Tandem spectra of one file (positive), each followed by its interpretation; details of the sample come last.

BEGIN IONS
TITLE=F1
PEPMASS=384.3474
81.0711 14
114.0894 9
128.1031 16
129.1304 7
132.1079 10
154.0603 9
321.3177 18
322.3181 9
338.2982 14
338.3404 100 C22H44NO+ (loss of CH2O2)
END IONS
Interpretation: Likely formula C23H45NO3 ([M+H]+, ion C23H46NO3+). Elutes at 7.8 min.

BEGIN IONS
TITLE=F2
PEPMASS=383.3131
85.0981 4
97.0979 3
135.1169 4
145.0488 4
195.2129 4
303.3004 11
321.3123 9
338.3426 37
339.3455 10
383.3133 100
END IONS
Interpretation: Tentative composition C21H44NaO4+. Another ion of the same compound would help confirm this. Elutes at 7.7 min.

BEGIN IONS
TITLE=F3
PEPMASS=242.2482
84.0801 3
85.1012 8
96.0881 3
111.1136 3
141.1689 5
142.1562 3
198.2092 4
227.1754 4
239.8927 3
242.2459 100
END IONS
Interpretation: Tentative composition C15H32NO+. Elutes at 7.6 min.

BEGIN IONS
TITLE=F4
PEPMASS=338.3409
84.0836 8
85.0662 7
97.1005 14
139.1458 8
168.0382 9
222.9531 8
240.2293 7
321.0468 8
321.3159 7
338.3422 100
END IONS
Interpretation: Ion formula C22H44NO+; adduct and structure open. Elutes at 7.7 min.

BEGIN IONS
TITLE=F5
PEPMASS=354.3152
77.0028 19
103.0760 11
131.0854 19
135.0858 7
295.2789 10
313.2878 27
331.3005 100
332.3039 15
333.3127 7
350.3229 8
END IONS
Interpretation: By mass alone: 131.0854 C10H11+. Elutes at 8.0 min.

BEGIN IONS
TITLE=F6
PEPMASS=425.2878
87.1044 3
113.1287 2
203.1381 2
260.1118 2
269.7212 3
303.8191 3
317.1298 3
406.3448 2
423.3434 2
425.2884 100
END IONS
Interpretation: Tentative composition C22H42NaO6+. A better scan would help confirm this. Elutes at 7.6 min.

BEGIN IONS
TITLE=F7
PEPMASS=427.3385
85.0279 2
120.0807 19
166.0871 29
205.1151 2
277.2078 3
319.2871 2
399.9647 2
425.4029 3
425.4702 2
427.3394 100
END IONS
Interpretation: By mass alone: 120.0807 C8H10N+, 85.0279 C4H5O2+. Often a marker: 120.0807 (phenylalanine immonium); isomers are possible. Elutes at 7.7 min.

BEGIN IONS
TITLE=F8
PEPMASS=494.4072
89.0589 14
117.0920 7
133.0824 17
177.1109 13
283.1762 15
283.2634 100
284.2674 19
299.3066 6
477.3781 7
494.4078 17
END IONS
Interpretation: Ion formula C26H56NO7+; adduct and structure open. A better scan would help confirm this. Much of the strong signal is not assigned to this ion. Elutes at 7.6 min.

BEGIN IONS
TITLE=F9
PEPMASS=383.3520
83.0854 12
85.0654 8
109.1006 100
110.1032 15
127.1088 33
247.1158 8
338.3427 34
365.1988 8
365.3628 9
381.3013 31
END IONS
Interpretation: Ion formula C24H47O3+; adduct and structure open. A better scan would help confirm this. Elutes at 7.9 min.

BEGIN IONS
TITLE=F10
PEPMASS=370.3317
86.0954 51 C5H12N+
95.0833 10
132.1018 100 C6H14NO2+
133.1053 7
135.1211 6
239.2352 9 C16H31O+
324.3267 17 C21H42NO+ (loss of CH2O2)
325.3463 8
368.3554 11
370.3277 25 C22H44NO3+ precursor
END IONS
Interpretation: Ion formula C22H44NO3+; adduct and structure open. A better scan would help confirm this. Elutes at 7.6 min.

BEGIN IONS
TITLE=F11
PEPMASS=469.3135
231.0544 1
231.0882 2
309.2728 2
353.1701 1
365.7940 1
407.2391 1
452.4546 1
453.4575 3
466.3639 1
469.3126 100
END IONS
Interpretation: Tentative composition C26H45O7+. A better scan would help confirm this. Elutes at 7.6 min.

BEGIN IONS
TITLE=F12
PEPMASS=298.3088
88.0730 5
102.0867 4
116.1056 4
130.1234 3
167.0825 3
215.0631 3
256.2638 100 C16H34NO+ (loss of C3H6)
257.2663 21
258.2654 4
298.3081 52 C19H40NO+ precursor
END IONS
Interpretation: Likely formula C19H39NO ([M+H]+, ion C19H40NO+). Likely class: Fatty Acyls. A better scan would help confirm this. Elutes at 8.0 min.
Ranked candidates for C19H39NO [M+H]+: Hexadecanoic acid propylamide, CCCCCCCCCCCCCCCC(=O)NCCC, p=20% | N,N-dimethylheptadecanamide, CCCCCCCCCCCCCCCCC(=O)N(C)C, p=10% | other, p=70%

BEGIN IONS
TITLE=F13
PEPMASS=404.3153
80.9465 6
95.0895 5
120.0801 100 C8H10N+
121.0842 10
149.0597 6 C9H9O2+
166.0858 100 C9H12NO2+
167.0892 17
283.2655 43
402.3567 6
404.3105 22 C25H42NO3+ precursor
END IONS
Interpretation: Tentatively Phe-C16:0, CCCCCCCCCCCCCCCC(=O)NC(Cc1ccccc1)C(=O)O or a related isomer (C25H41NO3, [M+H]+). A better scan would help confirm this. Elutes at 7.6 min.
Ranked candidates for C25H41NO3 [M+H]+: Phe-C16:0, CCCCCCCCCCCCCCCC(=O)NC(Cc1ccccc1)C(=O)O, p=39% | other, p=61%

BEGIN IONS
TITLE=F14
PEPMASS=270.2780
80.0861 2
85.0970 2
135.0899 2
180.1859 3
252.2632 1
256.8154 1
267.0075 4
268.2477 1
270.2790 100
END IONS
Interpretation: Tentative composition C17H36NO+. A better scan would help confirm this. Elutes at 7.7 min.

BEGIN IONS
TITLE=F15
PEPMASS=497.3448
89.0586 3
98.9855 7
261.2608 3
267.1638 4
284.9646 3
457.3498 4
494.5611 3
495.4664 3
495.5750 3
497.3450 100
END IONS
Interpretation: Tentative composition C28H49O7+. A better scan would help confirm this. Elutes at 8.1 min.

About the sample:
Species: Homo sapiens
Mass spectrometer: maXis
Study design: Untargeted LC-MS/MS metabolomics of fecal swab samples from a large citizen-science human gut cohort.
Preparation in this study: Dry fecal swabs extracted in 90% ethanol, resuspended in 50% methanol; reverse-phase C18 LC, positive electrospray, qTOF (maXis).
Clinical group: unhealthy (not otherwise specified)
Extract: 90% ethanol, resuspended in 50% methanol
Material: feces
Study: AmericanGut3K dataset
Tags: Fecal
